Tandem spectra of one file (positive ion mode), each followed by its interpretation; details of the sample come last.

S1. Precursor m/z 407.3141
over 60%	407.3119 [precursor]
5 to 25%	193.0833 [C9H14NaO3+],349.1662
Best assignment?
[M+Na]+ of C23H44O4; a weak lead is 3-dodecanoyloxyundecanoic acid, CCCCCCCCCCCC(=O)OC(CCCCCCCC)CC(=O)O or something close to it. This ion alone may not settle the call. Confidence 0.61. Retention time: 5.7 min.

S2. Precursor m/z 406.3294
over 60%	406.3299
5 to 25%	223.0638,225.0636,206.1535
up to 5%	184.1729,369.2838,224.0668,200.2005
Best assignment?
Ion formula probably C23H45NNaO3+. This ion alone may not settle the call. Retention time: 5.3 min.

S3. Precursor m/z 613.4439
over 60%	613.4438 [precursor],413.2672 [C24H38NaO4+]
5 to 25%	414.2700,431.2770 [C24H40NaO5+]
up to 5%	415.2739,357.2678,356.2665
What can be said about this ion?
[M+Na]+ of C36H62O6; a weak lead is cholic acid-C12:0, CCCCCCCCCCCC(=O)OC1CCC2(C)C(C1)CC(O)C1C2CC(O)C2(C)C(C(C)CCC(=O)O)CCC12 or something close to it. Likely class: Steroids and steroid derivatives. Confidence 0.65. Retention time: 5.1 min.
Ranked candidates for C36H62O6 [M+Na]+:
  0.65 cholic acid-C12:0, CCCCCCCCCCCC(=O)OC1CCC2(C)C(C1)CC(O)C1C2CC(O)C2(C)C(C(C)CCC(=O)O)CCC12
  0.03 CCCCCCCCCCCC(=O)OC1CC2CC(O)CCC2(C)C2CC(O)C3(C)C(C(C)CCC(=O)O)CCC3C12 (in silico)
  0.32 not listed

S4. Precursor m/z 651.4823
over 60%	337.2357 [C18H34NaO4+]
5 to 25%	338.2392,337.2685,338.2752
up to 5%	355.2627
What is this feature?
Ion formula probably C36H68NaO8+. This ion alone may not settle the call. Confidence 0.73. Retention time: 4.1 min.

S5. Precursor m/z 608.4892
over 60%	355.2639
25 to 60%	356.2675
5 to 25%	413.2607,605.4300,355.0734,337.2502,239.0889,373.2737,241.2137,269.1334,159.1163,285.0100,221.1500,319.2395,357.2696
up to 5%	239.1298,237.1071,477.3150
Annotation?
Ion formula probably C36H66NO6+. Some main peaks are unassigned, so the spectrum may be mixed. Retention time: 5.3 min.

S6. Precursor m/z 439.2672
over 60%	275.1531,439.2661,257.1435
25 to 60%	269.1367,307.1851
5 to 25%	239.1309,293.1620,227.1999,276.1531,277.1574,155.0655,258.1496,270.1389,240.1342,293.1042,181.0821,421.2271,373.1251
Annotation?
Composition C22H40NaO7+; not identified further. A better scan would help confirm this. Retention time: 3.0 min.

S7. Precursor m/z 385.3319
over 60%	149.1325 [C11H17+],167.1435 [C11H19O+]
5 to 25%	201.1838,185.1540 [C11H21O2+],150.1349,168.1480,183.1724,369.2768
up to 5%	145.1023,219.1983,163.1516,184.1774
Which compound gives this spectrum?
[M+H]+ of C23H44O4; probably 2-hydroxy myristic acid-C9:0, CCCCCCCCCCCC(CC(=O)O)OC(=O)CCCCCCCC or a near isomer. A better scan would help confirm this. Confidence 0.89. Retention time: 5.7 min.
Ranked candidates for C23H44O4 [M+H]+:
  0.30 3-tridecanoyloxydecanoic acid, CCCCCCCCCCCCC(=O)OC(CCCCCCC)CC(=O)O
  0.08 2-hydroxy myristic acid-C9:0, CCCCCCCCCCCC(CC(=O)O)OC(=O)CCCCCCCC
  0.62 not listed

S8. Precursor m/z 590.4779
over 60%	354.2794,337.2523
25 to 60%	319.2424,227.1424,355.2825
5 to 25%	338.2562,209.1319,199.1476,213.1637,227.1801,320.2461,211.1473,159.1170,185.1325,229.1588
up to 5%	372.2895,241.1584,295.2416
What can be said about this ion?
Composition C36H64NO5+; not identified further. Retention time: 4.9 min.

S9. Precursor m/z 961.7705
over 60%	355.2635 [C24H35O2+]
25 to 60%	356.2663
5 to 25%	373.2744 [C24H37O3+],595.4338,393.2975,589.5150,153.1280 [C10H17O+],590.5201,337.2531 [C24H33O+]
up to 5%	394.3006,491.3714,245.1532,171.1375,596.4370,357.2721,374.2795
What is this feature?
Ion formula probably C58H105O10+. This ion alone may not settle the call. Confidence 0.64. Retention time: 5.3 min.

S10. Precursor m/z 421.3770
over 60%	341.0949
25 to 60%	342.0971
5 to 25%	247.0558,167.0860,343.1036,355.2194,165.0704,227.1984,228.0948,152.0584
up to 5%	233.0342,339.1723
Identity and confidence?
Low-mass fragments fit 167.0860 C13H11+, 165.0704 C13H9+. Retention time: 2.3 min.

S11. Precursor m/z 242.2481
over 60%	200.2008 [C12H26NO+ loss of C3H6],242.2480 [precursor]
5 to 25%	201.2037
up to 5%	162.9761
What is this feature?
Ion C15H32NO+, likely [M+H]+ of C15H31NO; structure open. Confidence 0.73. Retention time: 3.3 min.
Ranked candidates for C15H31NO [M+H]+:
  0.06 10-methyl-N-propan-2-ylundecanamide, CC(C)CCCCCCCCC(=O)NC(C)C
  0.05 N-(propan-2-yl)dodecanamide, CCCCCCCCCCCC(=O)NC(C)C
  0.04 N-propyldodecanamide, CCCCCCCCCCCC(=O)NCCC
  0.85 not listed

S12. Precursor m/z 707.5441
over 60%	365.2663 [C20H38NaO4+]
5 to 25%	366.2698,363.2875 [C21H40NaO3+]
up to 5%	364.2903
Which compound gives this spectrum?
Ion formula probably C40H76NaO8+. Confidence 0.64. Retention time: 4.7 min.

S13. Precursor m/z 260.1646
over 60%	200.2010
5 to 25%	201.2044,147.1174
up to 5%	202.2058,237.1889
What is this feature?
Ion formula probably C16H22NO2+. Some main peaks are unassigned, so the spectrum may be mixed. Retention time: 2.2 min.

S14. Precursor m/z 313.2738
over 60%	147.1168 [C11H15+],245.2274
25 to 60%	149.1326 [C11H17+],161.1324 [C12H17+],175.1478,163.1478 [C12H19+]
5 to 25%	263.2374 [C18H31O+ loss of CH6O2],189.1663,148.1196,203.1804,177.1643,151.1106,165.1632 [C12H21+],153.1274 [C10H17O+],181.1584 [C12H21O+],167.1432 [C11H19O+],165.1270 [C11H17O+],151.1480 [C11H19+]
Which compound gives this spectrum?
Ion C19H37O3+, likely [M+H]+ of C19H36O3; structure open. Confidence 0.81. Retention time: 4.0 min.

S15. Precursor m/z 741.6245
over 60%	153.1273 [C10H17O+]
25 to 60%	171.1379 [C10H19O2+]
5 to 25%	183.1744 [C12H23O+],201.1852 [C12H25O2+],154.1306
up to 5%	172.1418,371.3168,219.1955,184.1779
Best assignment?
Ion formula probably C44H85O8+. Confidence 0.82. Retention time: 5.5 min.

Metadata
Mass spectrometer: maXis
Study design: Synthetic mixtures of acyl esters were made by esterification with fatty acids of different chain lengths and analysed by LC-MS/MS to create reference MS/MS spectra. These spectra support reverse metabolomics searches of public data. No biological comparison is designed.
Run details: run type: standard; material: synthetic acyl ester mixture with fatty acid C12:0; method: LC-MS/MS, maXis Q-ToF, positive mode
Project: Synthetic mixtures of acyl esters
